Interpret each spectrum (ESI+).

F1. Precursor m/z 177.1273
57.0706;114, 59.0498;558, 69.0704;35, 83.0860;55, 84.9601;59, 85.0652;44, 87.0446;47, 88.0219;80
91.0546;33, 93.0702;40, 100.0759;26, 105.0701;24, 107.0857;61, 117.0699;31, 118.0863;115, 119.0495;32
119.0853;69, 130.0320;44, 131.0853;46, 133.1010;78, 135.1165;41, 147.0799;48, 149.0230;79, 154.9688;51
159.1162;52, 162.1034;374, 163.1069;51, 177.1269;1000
By mass alone: 133.1010 C10H13+, 131.0853 C10H11+, 119.0853 C9H11+, 117.0699 C9H9+, 107.0857 C8H11+, 93.0702 C7H9+, 91.0546 C7H7+, 85.0652 C5H9O+, 83.0860 C6H11+, 69.0704 C5H9+, 59.0498 C3H7O+, 57.0706 C4H9+. RT = 11.3 min

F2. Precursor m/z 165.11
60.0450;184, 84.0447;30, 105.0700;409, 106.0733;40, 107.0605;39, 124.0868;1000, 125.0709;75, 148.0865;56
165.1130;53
No annotation. RT = 11.3 min

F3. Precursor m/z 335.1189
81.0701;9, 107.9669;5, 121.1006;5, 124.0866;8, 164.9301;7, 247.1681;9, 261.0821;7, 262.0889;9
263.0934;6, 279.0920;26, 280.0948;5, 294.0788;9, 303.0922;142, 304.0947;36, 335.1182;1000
By mass alone: 124.0866 C6H10N3+, 81.0701 C6H9+. RT = 11.4 min

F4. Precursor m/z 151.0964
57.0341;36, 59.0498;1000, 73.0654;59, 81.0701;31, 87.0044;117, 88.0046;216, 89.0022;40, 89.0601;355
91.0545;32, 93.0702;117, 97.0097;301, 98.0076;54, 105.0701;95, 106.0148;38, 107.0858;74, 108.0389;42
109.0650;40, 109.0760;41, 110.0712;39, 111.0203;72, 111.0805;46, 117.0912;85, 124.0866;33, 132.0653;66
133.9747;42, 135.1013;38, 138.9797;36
By mass alone: 117.0912 C6H13O2+, 89.0601 C4H9O2+, 73.0654 C4H9O+, 59.0498 C3H7O+. Commonly read as 89.0601 (polyethylene glycol unit), though other structures fit. RT = 11.4 min

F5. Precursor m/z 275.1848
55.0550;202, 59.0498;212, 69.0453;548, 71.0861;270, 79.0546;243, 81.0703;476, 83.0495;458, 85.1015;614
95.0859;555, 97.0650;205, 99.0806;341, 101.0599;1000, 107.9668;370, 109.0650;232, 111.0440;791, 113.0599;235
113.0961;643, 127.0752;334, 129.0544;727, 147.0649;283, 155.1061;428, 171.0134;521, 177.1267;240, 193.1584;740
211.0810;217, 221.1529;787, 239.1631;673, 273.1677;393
By mass alone: 113.0961 C7H13O+, 113.0599 C6H9O2+, 101.0599 C5H9O2+, 99.0806 C6H11O+, 97.0650 C6H9O+, 95.0859 C7H11+, 85.1015 C6H13+, 83.0495 C5H7O+, 81.0703 C6H9+, 79.0546 C6H7+, 71.0861 C5H11+, 69.0453 C3H5N2+, 59.0498 C3H7O+, 55.0550 C4H7+. RT = 11.4 min

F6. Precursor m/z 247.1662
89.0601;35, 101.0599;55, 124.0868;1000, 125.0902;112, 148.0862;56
The ion at 124.0868 would be the monomer if this is a proton-bound dimer. By mass alone: 124.0868 C6H10N3+, 101.0599 C5H9O2+. RT = 11.4 min

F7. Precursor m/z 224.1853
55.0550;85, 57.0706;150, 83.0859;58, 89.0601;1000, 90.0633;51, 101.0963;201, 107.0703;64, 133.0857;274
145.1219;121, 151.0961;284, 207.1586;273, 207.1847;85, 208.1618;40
By mass alone: 107.0703 C4H11O3+. RT = 11.4 min

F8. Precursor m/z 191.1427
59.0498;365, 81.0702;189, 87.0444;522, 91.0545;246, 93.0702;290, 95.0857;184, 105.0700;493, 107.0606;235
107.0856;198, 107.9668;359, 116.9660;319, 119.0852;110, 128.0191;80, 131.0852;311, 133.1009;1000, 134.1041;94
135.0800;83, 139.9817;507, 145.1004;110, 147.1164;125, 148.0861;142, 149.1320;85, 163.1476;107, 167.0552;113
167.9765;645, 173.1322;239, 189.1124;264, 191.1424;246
By mass alone: 173.1322 C13H17+, 133.1009 C10H13+, 131.0852 C10H11+, 119.0852 C9H11+, 107.0856 C8H11+, 105.0700 C8H9+, 95.0857 C7H11+, 93.0702 C7H9+, 91.0545 C7H7+, 81.0702 C6H9+, 59.0498 C3H7O+. Commonly read as 91.0545 (benzyl or tropylium), though other structures fit. RT = 11.4 min

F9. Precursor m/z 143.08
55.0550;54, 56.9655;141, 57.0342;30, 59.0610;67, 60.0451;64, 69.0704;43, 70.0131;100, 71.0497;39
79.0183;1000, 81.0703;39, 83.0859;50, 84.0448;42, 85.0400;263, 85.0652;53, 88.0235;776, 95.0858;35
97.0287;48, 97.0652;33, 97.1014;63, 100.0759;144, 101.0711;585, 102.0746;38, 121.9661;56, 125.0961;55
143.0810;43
By mass alone: 101.0711 C4H9N2O+, 100.0759 C5H10NO+, 85.0652 C5H9O+, 85.0400 C3H5N2O+, 60.0451 C2H6NO+, 59.0610 C2H7N2+. RT = 11.4 min

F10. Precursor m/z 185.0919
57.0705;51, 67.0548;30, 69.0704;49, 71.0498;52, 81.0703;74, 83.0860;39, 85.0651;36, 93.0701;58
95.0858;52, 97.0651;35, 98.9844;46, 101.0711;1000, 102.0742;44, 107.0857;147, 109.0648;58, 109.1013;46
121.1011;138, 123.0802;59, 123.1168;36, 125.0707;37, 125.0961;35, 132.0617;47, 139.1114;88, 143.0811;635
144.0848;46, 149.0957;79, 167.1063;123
By mass alone: 121.1011 C9H13+, 109.0648 C7H9O+, 107.0857 C8H11+, 101.0711 C4H9N2O+, 81.0703 C6H9+, 71.0498 C4H7O+, 57.0705 C4H9+. RT = 11.4 min

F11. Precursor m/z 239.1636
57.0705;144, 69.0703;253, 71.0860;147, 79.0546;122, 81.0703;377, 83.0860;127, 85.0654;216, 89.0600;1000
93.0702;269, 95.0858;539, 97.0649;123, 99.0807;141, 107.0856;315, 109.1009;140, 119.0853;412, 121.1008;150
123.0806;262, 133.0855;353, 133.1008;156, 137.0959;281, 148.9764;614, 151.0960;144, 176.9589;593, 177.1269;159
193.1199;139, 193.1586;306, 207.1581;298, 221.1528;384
By mass alone: 123.0806 C8H11O+, 119.0853 C9H11+, 109.1009 C8H13+, 107.0856 C8H11+, 99.0807 C6H11O+, 97.0649 C6H9O+, 95.0858 C7H11+, 93.0702 C7H9+, 89.0600 C4H9O2+, 85.0654 C5H9O+, 83.0860 C6H11+, 81.0703 C6H9+, 79.0546 C6H7+, 71.0860 C5H11+, 69.0703 C5H9+, 57.0705 C4H9+. Commonly read as 89.0600 (polyethylene glycol unit), though other structures fit. RT = 11.4 min

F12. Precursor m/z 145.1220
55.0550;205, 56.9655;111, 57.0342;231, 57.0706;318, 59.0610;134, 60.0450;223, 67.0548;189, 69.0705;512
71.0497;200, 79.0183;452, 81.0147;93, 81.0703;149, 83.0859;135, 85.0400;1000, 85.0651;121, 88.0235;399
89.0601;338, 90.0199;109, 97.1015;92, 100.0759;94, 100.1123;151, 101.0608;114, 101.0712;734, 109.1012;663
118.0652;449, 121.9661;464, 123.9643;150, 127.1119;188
By mass alone: 127.1119 C8H15O+, 101.0712 C4H9N2O+, 100.1123 C6H14N+, 100.0759 C5H10NO+, 97.1015 C7H13+, 89.0601 C4H9O2+, 85.0651 C5H9O+, 83.0859 C6H11+, 71.0497 C4H7O+, 69.0705 C5H9+, 57.0706 C4H9+, 57.0342 C3H5O+, 55.0550 C4H7+. Commonly read as 89.0601 (polyethylene glycol unit), though other structures fit. RT = 11.4 min

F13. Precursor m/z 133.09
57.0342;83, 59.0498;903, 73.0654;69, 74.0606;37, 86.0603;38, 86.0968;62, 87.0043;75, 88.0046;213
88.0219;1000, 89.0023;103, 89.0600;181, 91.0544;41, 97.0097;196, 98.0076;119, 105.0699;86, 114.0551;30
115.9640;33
By mass alone: 105.0699 C8H9+. RT = 11.4 min

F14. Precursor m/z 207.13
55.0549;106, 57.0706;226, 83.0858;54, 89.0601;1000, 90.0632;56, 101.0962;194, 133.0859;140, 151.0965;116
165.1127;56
No annotation. RT = 11.5 min

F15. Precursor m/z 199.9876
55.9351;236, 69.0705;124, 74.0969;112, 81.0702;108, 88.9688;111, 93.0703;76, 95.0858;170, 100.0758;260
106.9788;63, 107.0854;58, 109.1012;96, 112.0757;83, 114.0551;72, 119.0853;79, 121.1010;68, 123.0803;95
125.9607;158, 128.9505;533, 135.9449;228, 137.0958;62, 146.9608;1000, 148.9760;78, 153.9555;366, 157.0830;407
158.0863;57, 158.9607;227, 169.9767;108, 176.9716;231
Likely inorganic or metal-containing ion. Confidence 0.80. RT = 11.5 min

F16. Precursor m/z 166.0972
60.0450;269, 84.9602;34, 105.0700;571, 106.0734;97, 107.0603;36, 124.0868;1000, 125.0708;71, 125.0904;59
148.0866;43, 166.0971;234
By mass alone: 124.0868 C6H10N3+, 105.0700 C8H9+, 60.0450 C2H6NO+. RT = 11.5 min

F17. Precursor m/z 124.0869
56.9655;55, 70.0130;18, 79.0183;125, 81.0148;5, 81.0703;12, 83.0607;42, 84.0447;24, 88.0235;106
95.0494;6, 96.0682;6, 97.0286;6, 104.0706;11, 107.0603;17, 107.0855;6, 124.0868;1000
By mass alone: 107.0603 C6H7N2+, 83.0607 C4H7N2+, 81.0703 C6H9+. RT = 11.5 min

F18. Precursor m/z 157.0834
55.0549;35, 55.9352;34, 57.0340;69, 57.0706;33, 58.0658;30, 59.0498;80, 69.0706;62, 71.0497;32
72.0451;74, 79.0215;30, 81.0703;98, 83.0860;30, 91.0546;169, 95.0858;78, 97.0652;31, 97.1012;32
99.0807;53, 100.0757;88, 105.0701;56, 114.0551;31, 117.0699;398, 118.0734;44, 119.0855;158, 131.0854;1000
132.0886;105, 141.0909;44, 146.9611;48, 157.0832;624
By mass alone: 100.0757 C5H10NO+, 59.0498 C3H7O+. RT = 11.5 min

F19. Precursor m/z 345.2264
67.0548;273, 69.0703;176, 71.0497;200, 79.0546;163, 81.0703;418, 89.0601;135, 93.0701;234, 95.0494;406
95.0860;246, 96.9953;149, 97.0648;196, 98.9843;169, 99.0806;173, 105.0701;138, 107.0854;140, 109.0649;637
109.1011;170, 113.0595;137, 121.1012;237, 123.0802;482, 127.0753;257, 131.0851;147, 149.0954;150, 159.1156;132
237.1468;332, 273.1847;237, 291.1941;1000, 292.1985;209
By mass alone: 121.1012 C9H13+, 109.1011 C8H13+, 109.0649 C7H9O+, 107.0854 C8H11+, 105.0701 C8H9+, 99.0806 C6H11O+, 97.0648 C6H9O+, 95.0860 C7H11+, 95.0494 C6H7O+, 93.0701 C7H9+, 89.0601 C4H9O2+, 81.0703 C6H9+, 79.0546 C6H7+, 71.0497 C4H7O+, 69.0703 C5H9+, 67.0548 C5H7+. RT = 11.5 min

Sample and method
Species: Streptomyces griseoflavus
Instrument: Q Exactive
Preparation in this study: LC-purified hormaomycin analysed on a Q Exactive mass spectrometer.
Run type: standard
Material: hormaomycin (LC purified)
Strain: W384
Method: Q Exactive
Dataset: hormaomycin (Streptomyces griseoflavus W384)
